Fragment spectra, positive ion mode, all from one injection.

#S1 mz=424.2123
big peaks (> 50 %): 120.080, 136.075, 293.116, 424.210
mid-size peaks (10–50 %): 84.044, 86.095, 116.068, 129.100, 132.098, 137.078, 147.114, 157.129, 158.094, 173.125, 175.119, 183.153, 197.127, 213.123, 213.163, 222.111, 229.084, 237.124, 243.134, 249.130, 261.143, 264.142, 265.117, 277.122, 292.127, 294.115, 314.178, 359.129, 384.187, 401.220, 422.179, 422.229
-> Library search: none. No formula scored well. By mass alone: 120.080 C8H10N+, 84.044 C4H6NO+. Commonly read as 120.080 (phenylalanine immonium), though other structures fit. RT 2.6 min.

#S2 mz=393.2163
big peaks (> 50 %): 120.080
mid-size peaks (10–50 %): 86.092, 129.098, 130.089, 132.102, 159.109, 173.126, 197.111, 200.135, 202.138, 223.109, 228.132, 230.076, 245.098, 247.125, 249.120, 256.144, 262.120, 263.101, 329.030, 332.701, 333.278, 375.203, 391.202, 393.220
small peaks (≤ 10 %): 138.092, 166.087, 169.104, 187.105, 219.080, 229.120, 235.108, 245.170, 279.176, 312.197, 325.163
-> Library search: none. No formula scored well. By mass alone: 138.092 C8H12NO+, 132.102 C6H14NO2+, 120.080 C8H10N+. Commonly read as 120.080 (phenylalanine immonium), though other structures fit. RT 3.0 min.

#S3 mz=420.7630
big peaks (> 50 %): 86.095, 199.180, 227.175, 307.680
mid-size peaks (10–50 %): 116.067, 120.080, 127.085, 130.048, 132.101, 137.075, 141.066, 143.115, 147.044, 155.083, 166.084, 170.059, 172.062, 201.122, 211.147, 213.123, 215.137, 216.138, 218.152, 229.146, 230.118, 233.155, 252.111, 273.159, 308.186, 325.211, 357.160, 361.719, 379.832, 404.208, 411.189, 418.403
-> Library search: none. No formula scored well. By mass alone: 120.080 C8H10N+. Commonly read as 120.080 (phenylalanine immonium), though other structures fit. RT 2.7 min.

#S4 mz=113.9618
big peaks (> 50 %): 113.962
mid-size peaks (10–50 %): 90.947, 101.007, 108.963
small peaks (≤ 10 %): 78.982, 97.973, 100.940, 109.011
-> Likely inorganic or metal-containing ion. A better scan would help confirm this. Confidence 0.74. RT 3.4 min.

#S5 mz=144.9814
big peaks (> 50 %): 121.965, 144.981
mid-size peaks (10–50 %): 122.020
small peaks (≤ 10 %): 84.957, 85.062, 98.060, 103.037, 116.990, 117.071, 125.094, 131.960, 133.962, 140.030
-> Likely inorganic or metal-containing ion. A better scan would help confirm this. Confidence 0.77. RT 3.0 min.

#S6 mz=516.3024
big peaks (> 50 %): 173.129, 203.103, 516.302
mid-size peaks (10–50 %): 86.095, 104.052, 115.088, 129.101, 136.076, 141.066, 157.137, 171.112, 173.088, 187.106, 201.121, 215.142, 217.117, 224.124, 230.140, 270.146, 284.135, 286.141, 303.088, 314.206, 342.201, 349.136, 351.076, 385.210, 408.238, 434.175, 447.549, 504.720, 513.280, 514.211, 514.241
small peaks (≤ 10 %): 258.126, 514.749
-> Likely formula C23H41N5O8 ([M+H]+, ion C23H42N5O8+). Likely class: Polypeptides. A better scan would help confirm this. Confidence 0.90. RT 2.8 min.
Peaks: 129.101: C6H13N2O+; 136.076: C8H10NO+; 141.066: C6H9N2O2+; 171.112: C8H15N2O2+; 173.129: C8H17N2O2+; 203.103: C8H15N2O4+; 215.142: C15H19O+; 217.117: C9H17N2O4+; 224.124: C7H18N3O5+; 230.140: C12H16N5+; 258.126: C19H16N+; 284.135: C11H18N5O4+; 286.141: C14H22O6+•; 314.206: C15H28N3O4+; 342.201: C16H28N3O5+ (loss of C7H14N2O3); 349.136: C12H21N4O8+ (loss of C11H21N); 516.302: C23H42N5O8+ (precursor)

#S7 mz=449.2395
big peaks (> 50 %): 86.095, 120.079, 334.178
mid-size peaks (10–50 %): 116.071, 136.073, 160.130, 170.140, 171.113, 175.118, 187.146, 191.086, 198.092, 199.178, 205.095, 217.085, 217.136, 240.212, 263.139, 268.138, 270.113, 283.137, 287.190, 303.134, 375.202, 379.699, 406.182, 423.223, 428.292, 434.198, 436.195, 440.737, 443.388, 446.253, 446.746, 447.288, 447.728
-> Ion formula probably C22H33N4O6+. Another ion of the same compound would help confirm this. RT 2.9 min.

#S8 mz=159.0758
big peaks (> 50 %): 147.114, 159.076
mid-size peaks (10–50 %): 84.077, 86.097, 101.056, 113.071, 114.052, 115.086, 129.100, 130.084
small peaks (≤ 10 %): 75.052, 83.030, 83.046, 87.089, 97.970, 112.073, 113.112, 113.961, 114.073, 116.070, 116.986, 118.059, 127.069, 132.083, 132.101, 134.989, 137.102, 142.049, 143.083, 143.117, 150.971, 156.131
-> Ion formula C6H11N2O3+; adduct and structure open. A better scan would help confirm this. RT 0.3 min.

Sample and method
Organism or sample type: Mus musculus
Acquired on: maXis
Treatment: high-fat diet
Genotype: Iga knockout
Time: 6 months
Antibiotics: none
Material: feces
Health: NASH, obesity, no IgA
Extract: ethanol-water (9:1)
Strain: C57Bl/6
Method: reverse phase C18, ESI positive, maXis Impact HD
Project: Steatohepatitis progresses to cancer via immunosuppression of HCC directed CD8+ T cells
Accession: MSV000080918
